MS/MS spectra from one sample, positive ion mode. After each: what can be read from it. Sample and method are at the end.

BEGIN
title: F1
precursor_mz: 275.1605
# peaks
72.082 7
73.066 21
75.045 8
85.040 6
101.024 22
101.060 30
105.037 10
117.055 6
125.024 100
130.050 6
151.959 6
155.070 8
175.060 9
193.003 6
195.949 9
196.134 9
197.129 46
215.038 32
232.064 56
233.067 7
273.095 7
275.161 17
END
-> Fragments with one fitting formula: 130.050 C5H8NO3+, 125.024 C6H5O3+, 117.055 C5H9O3+, 101.060 C5H9O2+, 101.024 C4H5O3+, 85.040 C3H5N2O+, 75.045 C3H7O2+, 73.066 C4H9O+, 72.082 C4H10N+. No formula scored well. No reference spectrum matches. RT = 2.2 min

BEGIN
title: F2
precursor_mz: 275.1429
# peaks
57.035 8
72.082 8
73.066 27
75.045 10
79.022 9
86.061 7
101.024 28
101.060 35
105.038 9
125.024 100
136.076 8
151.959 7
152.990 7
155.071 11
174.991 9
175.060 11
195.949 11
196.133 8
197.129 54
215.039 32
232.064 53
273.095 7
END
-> Fragments with one fitting formula: 101.060 C5H9O2+, 101.024 C4H5O3+, 86.061 C4H8NO+, 75.045 C3H7O2+, 73.066 C4H9O+, 72.082 C4H10N+. No formula scored well. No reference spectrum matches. RT = 2.2 min

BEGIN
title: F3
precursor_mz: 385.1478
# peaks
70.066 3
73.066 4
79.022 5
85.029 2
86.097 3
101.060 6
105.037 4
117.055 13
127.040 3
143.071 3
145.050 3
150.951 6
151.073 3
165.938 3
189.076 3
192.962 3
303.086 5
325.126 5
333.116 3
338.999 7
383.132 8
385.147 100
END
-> Fragments with one fitting formula: 143.071 C7H11O3+, 127.040 C6H7O3+, 117.055 C5H9O3+, 101.060 C5H9O2+, 86.097 C5H12N+, 85.029 C4H5O2+, 73.066 C4H9O+, 70.066 C4H8N+. No formula scored well. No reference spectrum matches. RT = 2.3 min

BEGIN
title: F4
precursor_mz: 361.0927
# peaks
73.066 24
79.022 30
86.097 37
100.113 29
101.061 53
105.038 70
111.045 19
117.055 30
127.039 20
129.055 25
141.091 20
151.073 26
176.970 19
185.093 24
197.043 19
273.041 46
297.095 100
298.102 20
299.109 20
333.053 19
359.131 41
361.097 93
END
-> Fragments with one fitting formula: 117.055 C5H9O3+, 111.045 C6H7O2+, 101.061 C5H9O2+, 100.113 C6H14N+, 86.097 C5H12N+, 73.066 C4H9O+. No formula scored well. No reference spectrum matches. RT = 2.3 min

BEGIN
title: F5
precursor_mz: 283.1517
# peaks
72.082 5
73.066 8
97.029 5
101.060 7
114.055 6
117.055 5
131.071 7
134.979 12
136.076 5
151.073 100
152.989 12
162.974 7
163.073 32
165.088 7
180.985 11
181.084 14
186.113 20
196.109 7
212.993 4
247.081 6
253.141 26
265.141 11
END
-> Fragments with one fitting formula: 131.071 C6H11O3+, 117.055 C5H9O3+, 101.060 C5H9O2+, 73.066 C4H9O+. No formula scored well. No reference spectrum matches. RT = 2.3 min

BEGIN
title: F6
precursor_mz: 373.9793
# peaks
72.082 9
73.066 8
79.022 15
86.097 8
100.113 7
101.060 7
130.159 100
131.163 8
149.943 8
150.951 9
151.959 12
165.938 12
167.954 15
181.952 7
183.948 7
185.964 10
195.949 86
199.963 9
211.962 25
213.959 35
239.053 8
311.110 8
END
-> Fragments with one fitting formula: 130.159 C8H20N+, 101.060 C5H9O2+, 100.113 C6H14N+, 86.097 C5H12N+, 73.066 C4H9O+, 72.082 C4H10N+. No formula scored well. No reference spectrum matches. RT = 2.3 min

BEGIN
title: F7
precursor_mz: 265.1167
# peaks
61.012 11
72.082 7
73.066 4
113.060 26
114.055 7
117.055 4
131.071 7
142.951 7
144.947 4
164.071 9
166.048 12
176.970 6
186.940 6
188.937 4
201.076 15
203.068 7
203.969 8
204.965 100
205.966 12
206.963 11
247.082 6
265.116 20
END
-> Ion formula probably C11H18N2NaO4+. Another ion of the same compound would help confirm this. Some main peaks are unassigned, so the spectrum may be mixed. RT = 2.4 min

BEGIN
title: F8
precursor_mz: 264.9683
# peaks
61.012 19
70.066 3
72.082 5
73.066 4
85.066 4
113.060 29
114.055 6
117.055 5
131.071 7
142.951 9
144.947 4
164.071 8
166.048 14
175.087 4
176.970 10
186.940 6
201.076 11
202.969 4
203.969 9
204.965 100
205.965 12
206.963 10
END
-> No formula scored well. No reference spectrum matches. RT = 2.4 min

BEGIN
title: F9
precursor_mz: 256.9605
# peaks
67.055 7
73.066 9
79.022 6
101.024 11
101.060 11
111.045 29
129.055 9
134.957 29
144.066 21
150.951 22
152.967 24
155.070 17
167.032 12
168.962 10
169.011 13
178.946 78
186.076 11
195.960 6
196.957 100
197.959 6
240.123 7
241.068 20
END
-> Likely inorganic or metal-containing ion. This scan alone may not settle the call. RT = 2.4 min

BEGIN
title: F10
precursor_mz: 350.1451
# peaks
73.066 12 (C4H9O+)
79.022 7
81.034 69 (C5H5O+)
99.045 8 (C5H7O2+)
101.060 13 (C5H9O2+)
109.029 18 (C6H5O2+)
117.055 15 (C5H9O3+)
127.039 13 (C6H7O3+)
145.134 9
150.951 29
153.091 48 (C9H13O2+ (loss of C5H11NO7))
168.962 15 (C2HO9+ (loss of C12H23N))
181.086 100 (C10H13O3+ (loss of C4H11NO6))
182.090 12
189.076 7 (C8H13O5+ (loss of C6H11NO4))
199.097 17 (C10H15O4+ (loss of C4H9NO5))
201.007 7
201.076 11 (C9H13O5+ (loss of C5H11NO4))
206.978 21 (C5H3O9+ (loss of C9H21N))
218.980 8
245.069 6
315.107 11 (C14H19O8+ (loss of H2O + NH3))
END
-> Ion formula probably C14H24NO9+. Another ion of the same compound would help confirm this. RT = 2.4 min

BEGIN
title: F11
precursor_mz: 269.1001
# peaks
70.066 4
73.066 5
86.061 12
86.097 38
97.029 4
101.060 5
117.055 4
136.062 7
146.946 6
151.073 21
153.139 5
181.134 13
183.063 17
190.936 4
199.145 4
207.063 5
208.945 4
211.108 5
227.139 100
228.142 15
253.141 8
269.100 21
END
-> Fragments with one fitting formula: 86.097 C5H12N+, 86.061 C4H8NO+, 73.066 C4H9O+. No formula scored well. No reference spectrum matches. RT = 2.4 min

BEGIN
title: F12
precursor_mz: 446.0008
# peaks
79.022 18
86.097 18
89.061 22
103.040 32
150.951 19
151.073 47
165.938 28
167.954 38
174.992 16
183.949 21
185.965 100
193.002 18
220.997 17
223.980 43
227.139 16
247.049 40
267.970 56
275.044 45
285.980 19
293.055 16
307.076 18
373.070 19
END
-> Likely inorganic or metal-containing ion. This scan alone may not settle the call. RT = 2.4 min

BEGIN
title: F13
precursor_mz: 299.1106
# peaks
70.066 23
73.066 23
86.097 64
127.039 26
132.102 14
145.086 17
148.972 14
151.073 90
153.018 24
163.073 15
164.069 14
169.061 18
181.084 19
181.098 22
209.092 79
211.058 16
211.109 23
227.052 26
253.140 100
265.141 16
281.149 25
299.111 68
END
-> Fragments with one fitting formula: 169.061 C7H9N2O3+, 127.039 C6H7O3+, 86.097 C5H12N+, 73.066 C4H9O+, 70.066 C4H8N+. No formula scored well. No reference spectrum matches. RT = 2.4 min

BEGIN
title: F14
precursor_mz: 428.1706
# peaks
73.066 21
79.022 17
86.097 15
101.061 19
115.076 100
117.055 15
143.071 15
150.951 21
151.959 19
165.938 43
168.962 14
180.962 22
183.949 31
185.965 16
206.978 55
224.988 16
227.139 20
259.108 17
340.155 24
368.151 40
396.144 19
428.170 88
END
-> Losses from the precursor: C2H4O2 to 368.151. Fragments with one fitting formula: 143.071 C7H11O3+, 117.055 C5H9O3+, 115.076 C6H11O2+, 101.061 C5H9O2+, 86.097 C5H12N+, 73.066 C4H9O+. No formula scored well. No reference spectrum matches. RT = 2.4 min

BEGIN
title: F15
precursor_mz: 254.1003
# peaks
73.066 13 (C4H9O+ (loss of C6H8NNaO4))
79.022 4
87.045 23 (C4H7O2+ (loss of C6H10NNaO3))
101.060 7 (C5H9O2+ (loss of C5H8NNaO3))
117.055 4 (C5H9O3+ (loss of C5H8NNaO2))
118.033 14
121.032 5
133.960 5
136.076 6 (C8H10NO+ (loss of C2H7NaO4))
151.073 100 (C7H12NaO2+ (loss of C3H5NO3))
152.076 5
152.952 5
165.089 7 (C8H14NaO2+ (loss of C2H3NO3))
176.951 5
177.949 5
180.064 16 (C7H11NNaO3+ (loss of C3H6O2))
183.027 11 (C6H8NaO5+ (loss of C4H9N))
195.960 6
201.076 16 (C9H13O5+ (loss of CH4NNa))
208.096 4
213.074 23 (C8H14NaO5+ (loss of C2H3N))
254.099 30 (C10H17NNaO5+ precursor)
END
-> Ion formula probably C10H17NNaO5+. Another ion of the same compound would help confirm this. RT = 2.4 min

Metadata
Organism: Fusarium fujikuroi
MS platform: Q Exactive
Study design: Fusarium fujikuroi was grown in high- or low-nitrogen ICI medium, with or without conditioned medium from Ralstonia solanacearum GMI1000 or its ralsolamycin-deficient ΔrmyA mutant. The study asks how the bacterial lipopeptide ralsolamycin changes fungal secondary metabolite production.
Material: culture extract
Treatment: conditioned medium of R. solanacearum GMI1000 (ralsolamycin producer)
Medium: low-nitrogen ICI medium (6 mM NH4NO3)
Project: Fusarium
Repository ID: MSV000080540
